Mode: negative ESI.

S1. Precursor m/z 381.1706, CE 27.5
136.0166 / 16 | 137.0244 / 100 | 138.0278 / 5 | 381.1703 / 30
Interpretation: Ion formula probably C23H25O5-.
Candidates for C23H26O5 [M-H]-, with the chance of each: CC1(C)Oc2c(O)cccc2C2OC(CCc3ccccc3)C(C(=O)O)CC21: 0.14 | something else: 0.86
Assigned peaks: 381.1703: precursor | 137.0244: C7H5O3- | 136.0166: C7H4O3-•

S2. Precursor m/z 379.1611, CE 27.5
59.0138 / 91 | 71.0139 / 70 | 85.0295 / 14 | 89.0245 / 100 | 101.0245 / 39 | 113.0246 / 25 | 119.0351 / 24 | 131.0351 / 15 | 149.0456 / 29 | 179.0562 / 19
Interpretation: Tentatively 3-Methyl-3-butenyl apiosyl-(1->6)-glucoside, C=C(C)CCOC1OC(COC2OCC(O)(CO)C2O)C(O)C(O)C1O or a related isomer (C16H28O10, [M-H]-). Likely class: Fatty Acyls.
Candidates for C16H28O10 [M-H]-, with the chance of each: 3-Methyl-3-butenyl apiosyl-(1->6)-glucoside, C=C(C)CCOC1OC(COC2OCC(O)(CO)C2O)C(O)C(O)C1O: 0.10 | something else: 0.90
Assigned peaks: 179.0562: C6H11O6- | 149.0456: C5H9O5- | 131.0351: C5H7O4- | 119.0351: C4H7O4- | 113.0246: C5H5O3- | 101.0245: C4H5O3- | 89.0245: C3H5O3- | 85.0295: C4H5O2- | 71.0139: C3H3O2- | 59.0138: C2H3O2-

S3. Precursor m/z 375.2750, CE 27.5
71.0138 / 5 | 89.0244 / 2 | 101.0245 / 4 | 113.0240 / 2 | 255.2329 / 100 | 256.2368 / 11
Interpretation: Ion formula probably C20H39O6-.
Candidates for C20H40O6 [M-H]-, with the chance of each: 1,2,3,5,6-pentahydroxyicosan-4-one, CCCCCCCCCCCCCCC(O)C(O)C(=O)C(O)C(O)CO: 0.30 | 6-(hydroxymethyl)-2-tetradecyloxane-2,3,4,5-tetrol, CCCCCCCCCCCCCCC1(O)OC(CO)C(O)C(O)C1O: 0.05 | 3,4,5,6-tetrahydroxy-2-tetradecoxyhexanal, CCCCCCCCCCCCCCOC(C=O)C(O)C(O)C(O)CO: 0.04 | something else: 0.61
Assigned peaks: 255.2329: C16H31O2- | 71.0138: C3H3O2-

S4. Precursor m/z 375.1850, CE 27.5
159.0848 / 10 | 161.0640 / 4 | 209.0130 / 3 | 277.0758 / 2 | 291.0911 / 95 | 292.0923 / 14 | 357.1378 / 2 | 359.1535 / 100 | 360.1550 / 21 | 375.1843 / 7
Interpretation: Formula candidates: C18H31O6S-, score 0.18.

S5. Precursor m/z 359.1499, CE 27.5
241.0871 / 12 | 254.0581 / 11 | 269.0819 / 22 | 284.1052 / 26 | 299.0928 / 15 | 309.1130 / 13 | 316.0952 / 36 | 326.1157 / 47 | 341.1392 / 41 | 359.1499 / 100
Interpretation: Likely formula C20H24O6 ([M-H]-, ion C20H23O6-).
Assigned peaks: 359.1499: precursor | 316.0952: C17H16O6-• | 309.1130: C19H17O4- (CH6O2 lost) | 299.0928: C17H15O5- (C3H8O lost) | 284.1052: C17H16O4-• | 269.0819: C16H13O4- (C4H10O2 lost) | 254.0581: C15H10O4-• | 241.0871: C15H13O3-

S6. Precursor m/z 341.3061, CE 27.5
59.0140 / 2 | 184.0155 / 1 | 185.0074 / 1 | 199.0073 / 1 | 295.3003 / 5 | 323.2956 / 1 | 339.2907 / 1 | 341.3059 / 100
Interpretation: The ion is C21H41O3-.

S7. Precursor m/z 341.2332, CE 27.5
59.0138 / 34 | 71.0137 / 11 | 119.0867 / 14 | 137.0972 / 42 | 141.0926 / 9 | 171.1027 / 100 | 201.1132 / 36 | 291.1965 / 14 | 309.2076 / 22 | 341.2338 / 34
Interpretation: A weak lead: FA 18:2;O3 methyl ester, C19H34O5, [M-H]-.
Assigned peaks: 341.2338: precursor | 309.2076: C18H29O4- (CH4O lost) | 291.1965: C18H27O3- (CH6O2 lost) | 201.1132: C10H17O4- | 171.1027: C9H15O3- | 141.0926: C8H13O2- | 137.0972: C9H13O- | 119.0867: C9H11- | 71.0137: C3H3O2- | 59.0138: C2H3O2-

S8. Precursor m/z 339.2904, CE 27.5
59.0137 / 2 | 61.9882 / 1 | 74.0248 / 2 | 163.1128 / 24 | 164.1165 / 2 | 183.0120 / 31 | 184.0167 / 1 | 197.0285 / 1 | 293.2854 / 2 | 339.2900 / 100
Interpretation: Ion formula probably C21H39O3-.

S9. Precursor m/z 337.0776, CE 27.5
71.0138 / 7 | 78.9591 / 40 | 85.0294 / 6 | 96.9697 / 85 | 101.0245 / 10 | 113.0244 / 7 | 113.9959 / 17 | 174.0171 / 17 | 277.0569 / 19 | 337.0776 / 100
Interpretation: The ion is C12H17O11-.

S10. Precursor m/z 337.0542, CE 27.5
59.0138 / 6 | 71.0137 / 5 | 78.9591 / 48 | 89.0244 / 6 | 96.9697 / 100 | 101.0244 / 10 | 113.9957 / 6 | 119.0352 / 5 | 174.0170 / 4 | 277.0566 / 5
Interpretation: Ion formula probably C8H18O12P-.
Assigned peaks: 119.0352: C4H7O4- | 101.0244: C4H5O3- | 96.9697: H2O4P- | 89.0244: C3H5O3- | 78.9591: O3P- | 71.0137: C3H3O2- | 59.0138: C2H3O2-

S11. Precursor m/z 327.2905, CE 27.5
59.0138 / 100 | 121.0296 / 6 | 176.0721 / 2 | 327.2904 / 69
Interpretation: Ion formula probably C20H39O3-.
Assigned peaks: 327.2904: precursor | 59.0138: C2H3O2-

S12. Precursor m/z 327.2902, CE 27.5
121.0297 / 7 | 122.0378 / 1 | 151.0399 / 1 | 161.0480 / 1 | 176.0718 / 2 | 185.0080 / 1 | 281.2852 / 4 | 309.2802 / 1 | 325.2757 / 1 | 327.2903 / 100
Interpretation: The ion is C20H39O3-.

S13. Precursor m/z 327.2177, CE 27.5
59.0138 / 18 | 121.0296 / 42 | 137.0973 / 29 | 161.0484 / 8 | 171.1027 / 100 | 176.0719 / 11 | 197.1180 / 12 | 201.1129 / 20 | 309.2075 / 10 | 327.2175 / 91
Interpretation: Likely formula C18H32O5 ([M-H]-, ion C18H31O5-).
Assigned peaks: 327.2175: precursor | 309.2075: C18H29O4- (H2O lost) | 201.1129: C10H17O4- | 197.1180: C11H17O3- | 171.1027: C9H15O3- | 137.0973: C9H13O- | 121.0296: C7H5O2- | 59.0138: C2H3O2-

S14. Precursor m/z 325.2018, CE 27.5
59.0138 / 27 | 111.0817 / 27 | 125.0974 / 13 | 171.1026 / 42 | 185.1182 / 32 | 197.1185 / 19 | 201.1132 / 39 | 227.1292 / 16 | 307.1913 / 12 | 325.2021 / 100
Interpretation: A weak lead: FA 18:3;O3, C18H30O5, [M-H]-.
Assigned peaks: 325.2021: precursor | 307.1913: C18H27O4- (H2O lost) | 227.1292: C12H19O4- (C6H10O lost) | 201.1132: C10H17O4- | 197.1185: C11H17O3- | 185.1182: C10H17O3- | 171.1026: C9H15O3- | 125.0974: C8H13O- | 111.0817: C7H11O- | 59.0138: C2H3O2-

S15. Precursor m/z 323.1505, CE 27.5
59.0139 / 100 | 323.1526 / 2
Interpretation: Likely formula C17H24O6 ([M-H]-, ion C17H23O6-).
Candidates for C17H24O6 [M-H]-, with the chance of each: CC(=O)OCC1=CC2OC(=O)C(C)C2CCC(C)=C(O)CC1O: 0.12 | something else: 0.88
Assigned peaks: 323.1526: precursor | 59.0139: C2H3O2-

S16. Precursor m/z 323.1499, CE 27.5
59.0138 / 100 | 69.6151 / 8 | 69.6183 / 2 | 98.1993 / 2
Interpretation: Likely formula C17H24O6 ([M-H]-, ion C17H23O6-).
Assigned peaks: 59.0138: C2H3O2-

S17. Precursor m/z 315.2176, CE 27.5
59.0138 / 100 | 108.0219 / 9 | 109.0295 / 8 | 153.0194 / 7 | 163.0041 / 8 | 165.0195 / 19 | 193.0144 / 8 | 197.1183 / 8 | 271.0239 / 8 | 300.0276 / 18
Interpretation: Ion formula probably C17H31O5-.
Assigned peaks: 197.1183: C11H17O3- | 109.0295: C6H5O2- | 59.0138: C2H3O2-

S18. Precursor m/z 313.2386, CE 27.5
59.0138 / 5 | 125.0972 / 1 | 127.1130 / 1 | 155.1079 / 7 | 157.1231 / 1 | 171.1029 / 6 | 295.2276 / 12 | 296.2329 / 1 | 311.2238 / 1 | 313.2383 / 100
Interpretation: Likely formula C18H34O4 ([M-H]-, ion C18H33O4-). Likely class: Fatty Acyls.
Assigned peaks: 313.2383: precursor | 171.1029: C9H15O3- | 157.1231: C9H17O2- | 155.1079: C9H15O2- | 127.1130: C8H15O- | 125.0972: C8H13O- | 59.0138: C2H3O2-

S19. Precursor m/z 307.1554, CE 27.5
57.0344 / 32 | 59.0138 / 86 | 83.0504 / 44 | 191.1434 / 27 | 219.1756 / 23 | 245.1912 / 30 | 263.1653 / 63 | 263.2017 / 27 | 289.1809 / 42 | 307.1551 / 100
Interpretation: Likely formula C17H24O5 ([M-H]-, ion C17H23O5-).
Assigned peaks: 307.1551: precursor | 263.1653: C16H23O3- (CO2 lost) | 219.1756: C15H23O- (C2O4 lost) | 83.0504: C5H7O- | 59.0138: C2H3O2- | 57.0344: C3H5O-

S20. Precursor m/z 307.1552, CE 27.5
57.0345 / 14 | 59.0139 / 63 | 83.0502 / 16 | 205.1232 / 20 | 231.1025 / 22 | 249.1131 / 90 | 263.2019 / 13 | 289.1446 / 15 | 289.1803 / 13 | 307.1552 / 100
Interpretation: Likely formula C17H24O5 ([M-H]-, ion C17H23O5-).
Assigned peaks: 307.1552: precursor | 289.1446: C17H21O4- (H2O lost) | 249.1131: C14H17O4- (C3H6O lost) | 231.1025: C14H15O3- (C3H8O2 lost) | 205.1232: C13H17O2- | 83.0502: C5H7O- | 59.0139: C2H3O2- | 57.0345: C3H5O-

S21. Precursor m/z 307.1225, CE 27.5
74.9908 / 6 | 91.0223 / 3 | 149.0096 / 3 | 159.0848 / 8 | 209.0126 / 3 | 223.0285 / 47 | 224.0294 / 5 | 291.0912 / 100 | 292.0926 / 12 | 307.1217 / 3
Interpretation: Formula candidates: C13H23O6S-, score 0.82; C16H20ClN2O2-, score 0.08. The first would be C13H24O6S as [M-H]-. If C13H23O6S-: peaks explained: 291.0912 C12H19O6S-, 223.0285 C7H11O6S-, 159.0848 C8H15OS-, 74.9908 C2H3OS-.

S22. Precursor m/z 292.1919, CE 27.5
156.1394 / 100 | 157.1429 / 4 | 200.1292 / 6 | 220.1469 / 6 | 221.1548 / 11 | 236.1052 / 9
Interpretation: Likely Nonivamide, CCCCCCCCC(=O)NCc1ccc(O)c(OC)c1 (C17H27NO3, [M-H]-). Likely class: Phenols.
Candidates for C17H27NO3 [M-H]-, with the chance of each: Nonivamide, CCCCCCCCC(=O)NCc1ccc(O)c(OC)c1: 0.74 | Nordihydrocapsaicin, COc1cc(CNC(=O)CCCCCC(C)C)ccc1O: 0.16 | something else: 0.10
Assigned peaks: 221.1548: C14H21O2- (C3H5NO lost) | 200.1292: C10H18NO3- (C7H8 lost) | 156.1394: C9H18NO- (piece *NC(=O)CCCCCCCC)

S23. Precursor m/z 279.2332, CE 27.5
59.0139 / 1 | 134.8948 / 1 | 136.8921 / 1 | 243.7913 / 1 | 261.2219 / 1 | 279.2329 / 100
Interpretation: Probably FA 18:2, C18H32O2, as [M-H]-.

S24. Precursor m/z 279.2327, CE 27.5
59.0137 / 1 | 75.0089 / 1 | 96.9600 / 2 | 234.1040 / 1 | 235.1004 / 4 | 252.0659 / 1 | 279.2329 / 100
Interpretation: By mass alone: 75.0089 C2H3O3-, 59.0137 C2H3O2-.

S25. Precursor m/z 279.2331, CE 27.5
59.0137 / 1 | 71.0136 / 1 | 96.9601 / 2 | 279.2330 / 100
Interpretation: The ion is C18H31O2-.

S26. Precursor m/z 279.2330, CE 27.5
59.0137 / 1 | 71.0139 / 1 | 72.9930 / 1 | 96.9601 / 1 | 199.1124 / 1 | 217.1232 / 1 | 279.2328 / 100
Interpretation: Probably FA 18:2, C18H32O2, as [M-H]-.

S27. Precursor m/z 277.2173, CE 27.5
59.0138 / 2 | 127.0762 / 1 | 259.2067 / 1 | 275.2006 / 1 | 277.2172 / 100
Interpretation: Likely formula C18H30O2 ([M-H]-, ion C18H29O2-). Likely class: Fatty Acyls.
Assigned peaks: 277.2172: precursor | 259.2067: C18H27O- (H2O lost) | 127.0762: C7H11O2- | 59.0138: C2H3O2-

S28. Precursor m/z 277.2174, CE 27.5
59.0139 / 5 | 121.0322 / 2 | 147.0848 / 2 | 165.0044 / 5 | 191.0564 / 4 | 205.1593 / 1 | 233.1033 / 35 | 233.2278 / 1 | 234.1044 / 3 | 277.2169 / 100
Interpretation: The ion is C18H29O2-.

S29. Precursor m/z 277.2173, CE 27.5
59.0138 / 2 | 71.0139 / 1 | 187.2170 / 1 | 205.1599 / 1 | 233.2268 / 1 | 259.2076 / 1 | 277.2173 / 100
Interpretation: Likely formula C18H30O2 ([M-H]-, ion C18H29O2-). Likely class: Fatty Acyls.
Assigned peaks: 277.2173: precursor | 259.2076: C18H27O- (H2O lost) | 205.1599: C14H21O- (C4H8O lost) | 71.0139: C3H3O2- | 59.0138: C2H3O2-

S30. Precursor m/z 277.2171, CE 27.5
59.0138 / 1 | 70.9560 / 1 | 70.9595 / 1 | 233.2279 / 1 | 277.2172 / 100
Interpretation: Likely formula C18H30O2 ([M-H]-, ion C18H29O2-). Likely class: Fatty Acyls.
Assigned peaks: 277.2172: precursor | 233.2279: C17H29- (CO2 lost) | 59.0138: C2H3O2-

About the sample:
Organism listed for the study: Laurus nobilis
MS platform: Q Exactive
Project: Reference metabolome of Laurus nobilis, several tissues, redundant spectra removed
